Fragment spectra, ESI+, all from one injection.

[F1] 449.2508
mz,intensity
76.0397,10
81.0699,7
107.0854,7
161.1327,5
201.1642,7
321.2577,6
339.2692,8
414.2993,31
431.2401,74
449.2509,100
Best ion formula, uncertain: C23H38NaO7+. Retention time: 5.1 min.
Fragment ions: 81.0699 C6H9+; 107.0854 C8H11+; 161.1327 C12H17+; 201.1642 C15H21+; 431.2401 C23H36NaO6+ loss of H2O; 449.2509 C23H38NaO7+ (precursor)

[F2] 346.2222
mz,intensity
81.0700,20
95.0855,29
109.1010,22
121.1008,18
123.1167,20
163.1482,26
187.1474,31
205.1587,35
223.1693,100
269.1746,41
Best ion formula, uncertain: C17H32NO6+. Retention time: 5.1 min.
Fragment ions: 81.0700 C6H9+; 95.0855 C7H11+; 109.1010 C8H13+; 121.1008 C9H13+; 123.1167 C9H15+; 163.1482 C12H19+; 187.1474 C14H19+; 205.1587 C14H21O+; 223.1693 C14H23O2+; 269.1746 C15H25O4+ loss of C2H7NO2

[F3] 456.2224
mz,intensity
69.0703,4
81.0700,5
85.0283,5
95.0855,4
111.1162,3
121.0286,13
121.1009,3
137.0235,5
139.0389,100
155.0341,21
Ion C22H34NO9+, likely [M+NH4]+ of C22H30O9; structure open. Retention time: 5.2 min.
Fragment ions: 69.0703 C5H9+; 81.0700 C6H9+; 85.0283 C4H5O2+; 95.0855 C7H11+; 121.0286 C7H5O2+; 137.0235 C7H5O3+; 139.0389 C7H7O3+; 155.0341 C7H7O4+

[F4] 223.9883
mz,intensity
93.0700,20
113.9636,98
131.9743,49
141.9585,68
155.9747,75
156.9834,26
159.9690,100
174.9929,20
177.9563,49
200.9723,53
Likely inorganic or metal-containing ion. Retention time: 5.2 min.

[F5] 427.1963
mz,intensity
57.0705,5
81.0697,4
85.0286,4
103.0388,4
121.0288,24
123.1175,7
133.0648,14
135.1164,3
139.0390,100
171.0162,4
Best ion formula, uncertain: C21H31O9+. Retention time: 5.2 min.
Fragment ions: 57.0705 C4H9+; 121.0288 C7H5O2+; 123.1175 C9H15+; 133.0648 C9H9O+; 139.0390 C7H7O3+
Chance of each structure for C21H30O9 [M+H]+: CCCCCCCCOC(=O)c1ccc(OC2OC(C(=O)O)C(O)C(O)C2O)cc1 (in silico) (0.10); other (0.90)

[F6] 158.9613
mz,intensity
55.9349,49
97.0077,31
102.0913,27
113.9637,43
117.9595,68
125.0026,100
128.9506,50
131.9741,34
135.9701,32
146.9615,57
Likely inorganic or metal-containing ion. Retention time: 5.3 min.

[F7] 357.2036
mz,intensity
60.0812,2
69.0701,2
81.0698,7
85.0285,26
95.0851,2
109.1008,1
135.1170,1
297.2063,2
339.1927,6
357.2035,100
Mass differences fit H2O to 339.1927. Small ions: 135.1170 C10H15+, 109.1008 C8H13+, 95.0851 C7H11+, 85.0285 C4H5O2+, 81.0698 C6H9+, 69.0701 C5H9+, 60.0812 C3H10N+. Commonly read as 85.0285 (the acylcarnitine marker), though other structures fit. Formula candidates: C20H30NaO4+ (78% of fragment height). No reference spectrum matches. Retention time: 5.3 min.

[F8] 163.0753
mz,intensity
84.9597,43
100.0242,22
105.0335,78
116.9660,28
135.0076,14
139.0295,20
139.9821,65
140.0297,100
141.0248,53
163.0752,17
The ion is C10H11O2+. Some main peaks are unassigned, so the spectrum may be mixed. Retention time: 5.3 min.

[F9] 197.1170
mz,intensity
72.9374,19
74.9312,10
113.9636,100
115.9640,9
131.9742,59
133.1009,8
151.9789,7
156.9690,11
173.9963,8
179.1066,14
Best ion formula, uncertain: C11H17O3+. Some main peaks are unassigned, so the spectrum may be mixed. Retention time: 5.3 min.

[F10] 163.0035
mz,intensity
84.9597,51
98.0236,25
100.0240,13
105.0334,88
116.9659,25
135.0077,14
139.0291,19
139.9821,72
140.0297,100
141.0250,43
Mass differences fit CO to 135.0077. Small ions: 98.0236 C4H4NO2+. Formula: undetermined. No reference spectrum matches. Retention time: 5.4 min.

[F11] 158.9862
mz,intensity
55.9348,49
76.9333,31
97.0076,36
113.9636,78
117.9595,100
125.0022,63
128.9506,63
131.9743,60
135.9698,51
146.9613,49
Likely inorganic or metal-containing ion. Retention time: 5.4 min.

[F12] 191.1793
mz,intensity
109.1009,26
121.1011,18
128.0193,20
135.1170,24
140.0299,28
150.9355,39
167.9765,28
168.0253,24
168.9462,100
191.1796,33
Best ion formula, uncertain: C14H23+. Some main peaks are unassigned, so the spectrum may be mixed. Retention time: 5.4 min.

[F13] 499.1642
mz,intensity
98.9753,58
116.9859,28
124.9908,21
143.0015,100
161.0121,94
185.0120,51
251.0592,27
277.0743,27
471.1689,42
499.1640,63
Mass differences fit CO to 471.1689. Formula: undetermined. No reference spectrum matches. Retention time: 5.5 min.

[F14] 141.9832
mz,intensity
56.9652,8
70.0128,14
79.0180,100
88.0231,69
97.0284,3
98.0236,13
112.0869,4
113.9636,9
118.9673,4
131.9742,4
Small ions: 79.0180 C5H3O+. Formula: undetermined. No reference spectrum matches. Retention time: 5.5 min.

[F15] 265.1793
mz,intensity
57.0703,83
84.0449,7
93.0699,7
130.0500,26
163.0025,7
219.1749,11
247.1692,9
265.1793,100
Best ion formula, uncertain: C16H25O3+. This scan alone may not settle the call. Retention time: 5.5 min.
Fragment ions: 57.0703 C4H9+; 93.0699 C7H9+; 219.1749 C15H23O+ loss of CH2O2; 247.1692 C16H23O2+ loss of H2O; 265.1793 C16H25O3+ (precursor)

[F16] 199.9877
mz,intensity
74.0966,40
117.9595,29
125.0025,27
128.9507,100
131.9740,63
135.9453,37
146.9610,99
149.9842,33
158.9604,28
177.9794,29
Likely inorganic or metal-containing ion. Retention time: 5.7 min.

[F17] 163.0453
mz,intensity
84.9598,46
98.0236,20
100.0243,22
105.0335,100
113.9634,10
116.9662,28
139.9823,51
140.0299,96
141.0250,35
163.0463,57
Formula: undetermined. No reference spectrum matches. Retention time: 5.9 min.

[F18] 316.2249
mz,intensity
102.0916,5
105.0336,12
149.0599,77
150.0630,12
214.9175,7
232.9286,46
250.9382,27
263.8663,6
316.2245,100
Tentatively the lipid FA 18:3;O amide (C18H31NO2, [M+Na]+). Another ion of the same compound would help confirm this. Retention time: 5.9 min.
Fragment ions: 102.0916 C5H12NO+; 105.0336 C7H5O+; 149.0599 C9H9O2+; 316.2245 C18H31NNaO2+ (precursor)

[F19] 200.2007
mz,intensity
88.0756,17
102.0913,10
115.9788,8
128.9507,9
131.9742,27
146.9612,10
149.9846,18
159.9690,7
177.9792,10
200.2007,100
Best ion formula, uncertain: C12H26NO+. This spectrum alone may not be enough to confirm it. Retention time: 5.9 min.

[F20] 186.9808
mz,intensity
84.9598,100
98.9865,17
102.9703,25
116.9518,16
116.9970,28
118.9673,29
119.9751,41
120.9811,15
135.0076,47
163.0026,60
Likely inorganic or metal-containing ion. Retention time: 6.0 min.

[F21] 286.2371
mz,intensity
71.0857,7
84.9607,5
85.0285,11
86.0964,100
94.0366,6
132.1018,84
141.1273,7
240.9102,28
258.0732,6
[M+H]+ of C16H31NO3; a weak lead is 2-(decanoylamino)hexanoic acid, CCCCCCCCCC(=O)NC(CCCC)C(=O)O or something close to it. Retention time: 6.0 min.
Fragment ions: 71.0857 C5H11+; 85.0285 C4H5O2+; 86.0964 C5H12N+; 132.1018 C6H14NO2+; 141.1273 C9H17O+
Chance of each structure for C16H31NO3 [M+H]+: Leu-C10:0, CCCCCCCCCC(=O)NC(CC(C)C)C(=O)O (0.30); 2-(decanoylamino)hexanoic acid, CCCCCCCCCC(=O)NC(CCCC)C(=O)O (0.04); 2-(decanoylamino)-3-methylpentanoic acid, CCCCCCCCCC(=O)NC(C(=O)O)C(C)CC (in silico) (0.03); other (0.63)

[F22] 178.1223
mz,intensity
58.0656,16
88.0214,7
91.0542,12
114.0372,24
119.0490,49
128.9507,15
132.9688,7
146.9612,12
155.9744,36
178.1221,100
The ion is C11H16NO+. Retention time: 6.1 min.

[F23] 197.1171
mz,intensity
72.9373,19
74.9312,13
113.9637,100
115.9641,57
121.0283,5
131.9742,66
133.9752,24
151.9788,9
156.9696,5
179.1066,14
Best ion formula, uncertain: C11H17O3+. Some main peaks are unassigned, so the spectrum may be mixed. Retention time: 6.4 min.

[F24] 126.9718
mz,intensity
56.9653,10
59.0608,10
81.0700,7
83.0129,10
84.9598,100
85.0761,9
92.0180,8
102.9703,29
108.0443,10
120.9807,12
Likely inorganic or metal-containing ion. Retention time: 6.5 min.

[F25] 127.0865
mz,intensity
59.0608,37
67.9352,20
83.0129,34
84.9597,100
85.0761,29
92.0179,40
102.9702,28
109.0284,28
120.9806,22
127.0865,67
Ion C6H11N2O+, likely [M+H]+ of C6H10N2O; structure open. Retention time: 6.5 min.

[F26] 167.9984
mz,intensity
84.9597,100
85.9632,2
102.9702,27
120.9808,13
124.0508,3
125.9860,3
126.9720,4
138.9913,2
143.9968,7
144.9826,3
Likely inorganic or metal-containing ion. Retention time: 6.6 min.

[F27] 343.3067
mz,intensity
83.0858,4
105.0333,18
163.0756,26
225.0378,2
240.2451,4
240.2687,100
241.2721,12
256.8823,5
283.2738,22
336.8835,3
Formula candidates: C18H39N4O2+ (73% of fragment height). If right, neutral C18H38N4O2, [M+H]+. Assuming C18H39N4O2+: assigned ions: 283.2738 C17H35N2O+, 240.2687 C16H34N+, 163.0756 C10H11O2+, 105.0333 C7H5O+. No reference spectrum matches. Retention time: 6.6 min.

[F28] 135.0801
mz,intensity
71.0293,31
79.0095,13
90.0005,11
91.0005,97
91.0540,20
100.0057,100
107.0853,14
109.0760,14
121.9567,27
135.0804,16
Best ion formula, uncertain: C9H11O+. This scan alone may not settle the call. Some main peaks are unassigned, so the spectrum may be mixed. Retention time: 6.9 min.

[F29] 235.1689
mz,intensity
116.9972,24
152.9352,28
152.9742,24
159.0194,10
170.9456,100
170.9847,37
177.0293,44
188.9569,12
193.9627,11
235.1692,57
Best ion formula, uncertain: C15H23O2+. Some main peaks are unassigned, so the spectrum may be mixed. Retention time: 7.0 min.

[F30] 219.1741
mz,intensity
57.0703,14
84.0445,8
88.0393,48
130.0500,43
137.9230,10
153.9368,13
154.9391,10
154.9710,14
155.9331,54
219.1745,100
Best ion formula, uncertain: C15H23O+. This spectrum alone may not be enough to confirm it. Some main peaks are unassigned, so the spectrum may be mixed. Retention time: 7.0 min.

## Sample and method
Species: Homo sapiens
Acquired on: Q Exactive
Material: urine
Method: C18 RP-UHPLC, positive mode, Q Exactive
Data set: IIN - Seed Urine Data
Keywords: Urine, Diabetes, Human
